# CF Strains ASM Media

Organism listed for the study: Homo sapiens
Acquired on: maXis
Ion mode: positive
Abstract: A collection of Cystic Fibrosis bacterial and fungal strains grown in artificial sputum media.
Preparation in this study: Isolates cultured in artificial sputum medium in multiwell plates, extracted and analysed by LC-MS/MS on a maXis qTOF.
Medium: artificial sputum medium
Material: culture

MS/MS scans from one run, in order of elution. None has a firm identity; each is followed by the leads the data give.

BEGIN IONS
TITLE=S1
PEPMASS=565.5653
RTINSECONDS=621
281.294 14 C18H37N2+
282.279 100 C18H36NO+
283.281 19
299.306 16 C18H39N2O+
309.325 12 C20H41N2+
310.310 98 C20H40NO+
311.312 26
327.334 14
328.340 5
565.562 6 precursor
END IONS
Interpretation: [M+H]+ of C36H72N2O2; probably N-[2-(hexadecanoylamino)ethyl]octadecanamide, CCCCCCCCCCCCCCCCCC(=O)NCCNC(=O)CCCCCCCCCCCCCCC or a near isomer.
Possible structures for C36H72N2O2 [M+H]+ (probability): 73% N-[2-(hexadecanoylamino)ethyl]octadecanamide, CCCCCCCCCCCCCCCCCC(=O)NCCNC(=O)CCCCCCCCCCCCCCC; 27% other

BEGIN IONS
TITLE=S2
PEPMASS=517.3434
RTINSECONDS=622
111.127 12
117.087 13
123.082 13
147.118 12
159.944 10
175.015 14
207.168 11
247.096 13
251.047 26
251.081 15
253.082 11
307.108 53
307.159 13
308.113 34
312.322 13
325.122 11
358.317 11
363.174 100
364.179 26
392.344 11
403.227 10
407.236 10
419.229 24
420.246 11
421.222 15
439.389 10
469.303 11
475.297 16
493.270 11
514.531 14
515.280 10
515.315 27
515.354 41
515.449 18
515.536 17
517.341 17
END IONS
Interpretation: Ion formula C31H50O4P+; adduct and structure open. A better scan would help confirm this.

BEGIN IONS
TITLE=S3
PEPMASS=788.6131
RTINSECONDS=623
45.009 4
87.042 9
97.064 7 C6H9O+
115.074 5
117.087 5
125.004 6
125.079 5
133.091 6
135.114 5
146.979 4
164.005 5
183.217 5
184.073 100 C5H15NO4P+
221.070 5
235.158 4
283.189 4 C16H27O4+
306.139 5
359.213 4
427.269 4
557.414 4 C28H62O8P+
608.404 4
616.047 4
617.510 8
618.517 5 C35H73NO5P+ (C9H14O3 lost)
620.523 4 C38H70NO5+ (C6H17O3P lost)
670.609 5
688.634 4 C41H87NO4P+ (C3O4 lost)
690.638 10 C44H84NO4+ (H3PO4 lost)
732.458 4
785.520 8
786.014 12
786.509 5
786.553 5
786.600 5
787.052 5
788.605 8
END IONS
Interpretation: Ion C44H87NO8P+, likely [M+H]+ of C44H86NO8P; structure open.

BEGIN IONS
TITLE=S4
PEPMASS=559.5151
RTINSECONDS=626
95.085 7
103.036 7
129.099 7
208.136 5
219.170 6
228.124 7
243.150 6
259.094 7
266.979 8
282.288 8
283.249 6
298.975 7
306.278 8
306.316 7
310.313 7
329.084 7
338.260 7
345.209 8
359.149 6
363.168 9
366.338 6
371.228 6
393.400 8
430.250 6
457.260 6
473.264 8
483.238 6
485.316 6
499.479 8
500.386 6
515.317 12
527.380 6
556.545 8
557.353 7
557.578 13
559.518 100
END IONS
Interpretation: Best ion formula, uncertain: C34H68N2NaO2+. Another ion of the same compound would help confirm this.

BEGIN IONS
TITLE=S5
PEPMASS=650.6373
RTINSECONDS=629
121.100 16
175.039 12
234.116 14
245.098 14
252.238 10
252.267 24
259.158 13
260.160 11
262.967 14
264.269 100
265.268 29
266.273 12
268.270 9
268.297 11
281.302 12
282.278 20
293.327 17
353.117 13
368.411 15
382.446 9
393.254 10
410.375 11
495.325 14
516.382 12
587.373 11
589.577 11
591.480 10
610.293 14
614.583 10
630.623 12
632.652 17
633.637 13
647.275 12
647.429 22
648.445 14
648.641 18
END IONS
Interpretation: Best ion formula, uncertain: C42H82NO3+. What was isolated is the M+2 isotope of that ion.

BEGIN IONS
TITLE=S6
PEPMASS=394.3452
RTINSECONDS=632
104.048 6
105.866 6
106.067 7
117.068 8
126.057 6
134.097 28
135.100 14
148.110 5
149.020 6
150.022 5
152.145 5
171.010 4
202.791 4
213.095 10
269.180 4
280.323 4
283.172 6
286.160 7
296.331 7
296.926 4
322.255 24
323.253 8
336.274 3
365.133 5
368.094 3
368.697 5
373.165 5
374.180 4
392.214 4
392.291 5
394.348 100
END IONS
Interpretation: Ion formula C28H44N+; adduct and structure open. A better scan would help confirm this.

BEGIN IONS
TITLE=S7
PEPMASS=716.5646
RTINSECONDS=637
115.085 8
153.847 6
184.073 9
196.176 6
198.228 6
211.204 7 C14H27O+
219.170 6
251.979 6
252.269 24 C17H34N+
253.267 11
254.247 6 C16H32NO+
255.256 6
264.269 100 C18H34N+
264.306 10
265.272 39
272.259 9 C16H34NO2+
282.278 12 C18H36NO+
283.278 6
324.298 7
341.301 6
425.492 7
485.355 6
506.502 9
507.496 9 C37H63+
518.495 42 C34H64NO2+ (C6H14O7 lost)
519.492 14 C38H63+ (C2H15NO9 lost)
520.500 7
536.497 28
537.499 19 C38H65O+ (C2H13NO8 lost)
539.537 6 C35H71O3+ (C5H7NO6 lost)
575.497 6
575.533 6
575.595 8
605.551 6 C39H73O4+ (CH5NO5 lost)
653.551 7
685.453 7
END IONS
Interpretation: A weak lead: HexCer 34:1;O3, C40H77NO9, [M+H]+.

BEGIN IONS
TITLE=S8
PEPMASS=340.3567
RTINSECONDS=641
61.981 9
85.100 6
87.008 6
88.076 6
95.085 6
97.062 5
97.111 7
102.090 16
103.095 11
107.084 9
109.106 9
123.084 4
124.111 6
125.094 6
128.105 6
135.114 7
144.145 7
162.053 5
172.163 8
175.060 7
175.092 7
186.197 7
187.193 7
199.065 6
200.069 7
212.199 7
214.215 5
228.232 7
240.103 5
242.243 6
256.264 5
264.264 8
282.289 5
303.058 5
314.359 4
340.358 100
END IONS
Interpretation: Best ion formula, uncertain: C22H46NO+. A better scan would help confirm this.

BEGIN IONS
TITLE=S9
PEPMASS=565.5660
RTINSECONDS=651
112.058 7
125.132 9 C9H17+
133.091 9
147.194 6
165.129 9
196.979 8
197.772 7
201.132 9
209.106 9
218.908 7
237.116 6
240.267 7 C16H34N+
254.253 9
257.184 7
264.265 23
275.181 7
281.292 19
282.279 57 C18H36NO+
283.280 35
284.286 7
299.303 25
300.307 24
300.358 8
309.321 18
310.311 100 C20H40NO+
311.315 20
312.311 7
327.338 32 C20H43N2O+
328.334 18
369.675 8
380.753 10
419.197 9
491.523 8 C34H67O+ (C2H6N2O lost)
544.364 9
562.321 7
565.573 19 precursor
END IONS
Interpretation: Best ion formula, uncertain: C36H73N2O2+.
Possible structures for C36H72N2O2 [M+H]+ (probability): 22% N-[2-(hexadecanoylamino)ethyl]octadecanamide, CCCCCCCCCCCCCCCCCC(=O)NCCNC(=O)CCCCCCCCCCCCCCC; 10% N-[4-(hexadecanoylamino)butyl]hexadecanamide, CCCCCCCCCCCCCCCC(=O)NCCCCNC(=O)CCCCCCCCCCCCCCC; 68% other

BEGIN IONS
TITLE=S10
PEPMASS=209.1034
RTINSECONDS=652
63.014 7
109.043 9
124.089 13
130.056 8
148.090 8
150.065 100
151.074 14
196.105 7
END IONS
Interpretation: Candidate ion formulas, none certain: C9H13N4O2+ (score 0.55, explains 56%).

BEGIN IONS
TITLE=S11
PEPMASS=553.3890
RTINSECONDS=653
207.170 4 C12H24NaO+
263.200 15
264.268 5
298.318 4
312.171 5
313.180 100
314.186 13
315.185 6
325.004 5
525.903 4
550.629 22
551.422 4
551.516 5
551.628 17
553.386 29 precursor
END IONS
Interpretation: Tentatively vitamin e succinate, Cc1c(C)c2c(c(C)c1OC(=O)CCC(=O)O)CCC(C)(CCCC(C)CCCC(C)CCCC(C)C)O2 or a related isomer (C33H54O5, [M+Na]+).
Possible structures for C33H54O5 [M+Na]+ (probability): 61% vitamin e succinate, Cc1c(C)c2c(c(C)c1OC(=O)CCC(=O)O)CCC(C)(CCCC(C)CCCC(C)CCCC(C)C)O2; 39% other

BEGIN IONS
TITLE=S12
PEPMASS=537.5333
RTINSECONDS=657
62.921 4
99.044 4 C5H7O2+
200.870 5
219.170 6
225.066 5
251.774 5
254.247 5 C16H32NO+
258.777 5
278.336 5
281.295 16 C18H37N2+
282.278 100 C18H36NO+
283.280 27
284.283 9
299.306 17 C18H39N2O+
311.132 4
334.185 5
408.853 5
537.529 7
END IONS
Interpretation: Ion C34H69N2O2+, likely [M+H]+ of C34H68N2O2; structure open. A better scan would help confirm this.
Possible structures for C34H68N2O2 [M+H]+ (probability): 27% N-[2-(hexadecanoylamino)ethyl]hexadecanamide, CCCCCCCCCCCCCCCC(=O)NCCNC(=O)CCCCCCCCCCCCCCC; 3% 2-hexyl-N-[2-(2-hexyldecanoylamino)ethyl]decanamide, CCCCCCCCC(CCCCCC)C(=O)NCCNC(=O)C(CCCCCC)CCCCCCCC; 70% other

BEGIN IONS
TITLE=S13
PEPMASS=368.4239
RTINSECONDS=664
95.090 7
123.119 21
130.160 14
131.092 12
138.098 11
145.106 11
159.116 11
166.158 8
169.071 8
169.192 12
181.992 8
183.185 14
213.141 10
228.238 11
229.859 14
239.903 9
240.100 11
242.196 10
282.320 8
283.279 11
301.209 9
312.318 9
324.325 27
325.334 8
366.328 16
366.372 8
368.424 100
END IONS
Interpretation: Best ion formula, uncertain: C25H54N+. A better scan would help confirm this. Much of the strong signal is not assigned to this ion.

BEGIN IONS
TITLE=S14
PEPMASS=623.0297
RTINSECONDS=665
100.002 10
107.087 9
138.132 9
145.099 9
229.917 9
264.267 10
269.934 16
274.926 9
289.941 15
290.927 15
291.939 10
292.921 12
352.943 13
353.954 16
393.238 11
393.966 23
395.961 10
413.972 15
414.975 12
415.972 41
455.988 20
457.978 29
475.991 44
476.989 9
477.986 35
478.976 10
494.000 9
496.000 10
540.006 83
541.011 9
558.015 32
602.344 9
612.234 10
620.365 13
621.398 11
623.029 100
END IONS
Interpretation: Low-mass fragments fit 107.087 C8H11+, 100.002 C3H2NO3+.

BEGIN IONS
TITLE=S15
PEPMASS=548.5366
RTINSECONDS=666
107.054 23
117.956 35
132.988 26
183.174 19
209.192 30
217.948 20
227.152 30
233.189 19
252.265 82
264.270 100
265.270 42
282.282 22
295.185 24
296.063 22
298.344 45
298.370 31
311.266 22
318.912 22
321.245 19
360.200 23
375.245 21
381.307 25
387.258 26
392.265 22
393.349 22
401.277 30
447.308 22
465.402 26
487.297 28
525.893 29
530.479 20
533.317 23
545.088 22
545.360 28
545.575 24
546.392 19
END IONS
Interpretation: Best ion formula, uncertain: C36H70NO2+. A better scan would help confirm this. Much of the strong signal is not assigned to this ion.

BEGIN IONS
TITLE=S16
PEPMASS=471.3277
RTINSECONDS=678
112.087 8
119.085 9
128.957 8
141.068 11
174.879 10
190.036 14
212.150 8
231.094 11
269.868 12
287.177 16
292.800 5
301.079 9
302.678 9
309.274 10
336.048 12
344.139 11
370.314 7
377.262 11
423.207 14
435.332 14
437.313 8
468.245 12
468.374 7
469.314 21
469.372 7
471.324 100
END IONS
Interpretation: Precursor loses C6H10O5 to 309.274. Low-mass fragments fit 119.085 C9H11+.
